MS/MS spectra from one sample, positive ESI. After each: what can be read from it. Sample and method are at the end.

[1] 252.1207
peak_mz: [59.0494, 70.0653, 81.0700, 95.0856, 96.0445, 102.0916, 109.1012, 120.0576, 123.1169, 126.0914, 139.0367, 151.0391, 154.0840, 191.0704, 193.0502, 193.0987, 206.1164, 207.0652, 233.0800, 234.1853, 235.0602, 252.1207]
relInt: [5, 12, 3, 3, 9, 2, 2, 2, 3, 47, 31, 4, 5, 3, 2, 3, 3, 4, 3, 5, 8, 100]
Best ion formula, uncertain: C11H19NNaO4+. This scan alone may not settle the call. Retention time: 3.1 min.
Peak assignments: 252.1207 precursor; 154.0840 C6H13NNaO2+; 151.0391 C8H7O3+; 139.0367 C5H8NaO3+; 126.0914 C7H12NO+; 123.1169 C9H15+; 109.1012 C8H13+; 96.0445 C5H6NO+; 95.0856 C7H11+; 81.0700 C6H9+; 70.0653 C4H8N+; 59.0494 C3H7O+

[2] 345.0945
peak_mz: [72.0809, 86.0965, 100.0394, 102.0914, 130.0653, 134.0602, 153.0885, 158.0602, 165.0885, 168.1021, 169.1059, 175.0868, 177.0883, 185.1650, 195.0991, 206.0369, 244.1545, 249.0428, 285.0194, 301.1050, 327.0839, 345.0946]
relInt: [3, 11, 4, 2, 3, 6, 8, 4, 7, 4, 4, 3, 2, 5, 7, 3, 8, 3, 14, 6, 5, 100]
Precursor loses H2O to 327.0839, CO2 to 301.1050. Low-mass fragments fit 168.1021 C9H14NO2+, 130.0653 C9H8N+, 102.0914 C5H12NO+, 100.0394 C4H6NO2+, 86.0965 C5H12N+, 72.0809 C4H10N+. No formula scored well. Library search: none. Retention time: 3.1 min.

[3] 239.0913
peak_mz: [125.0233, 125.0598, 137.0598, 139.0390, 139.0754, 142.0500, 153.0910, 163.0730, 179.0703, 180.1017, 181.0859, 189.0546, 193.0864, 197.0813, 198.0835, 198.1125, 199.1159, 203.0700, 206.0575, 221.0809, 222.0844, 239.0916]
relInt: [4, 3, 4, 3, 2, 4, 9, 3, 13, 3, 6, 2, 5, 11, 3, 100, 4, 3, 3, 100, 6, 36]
Ion C12H15O5+, likely [M+H]+ of C12H14O5; structure open. Retention time: 3.1 min.
Peak assignments: 239.0916 precursor; 221.0809 C12H13O4+; 197.0813 C10H13O4+; 193.0864 C11H13O3+; 181.0859 C10H13O3+; 179.0703 C10H11O3+; 153.0910 C9H13O2+

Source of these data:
Species: Alternaria
Acquired on: Q Exactive
This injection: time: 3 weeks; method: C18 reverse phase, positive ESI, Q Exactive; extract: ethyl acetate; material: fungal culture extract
Dataset: Chemical and Genetic Fungal Diversity
Tags: LCMS, ALTERNARIA
MassIVE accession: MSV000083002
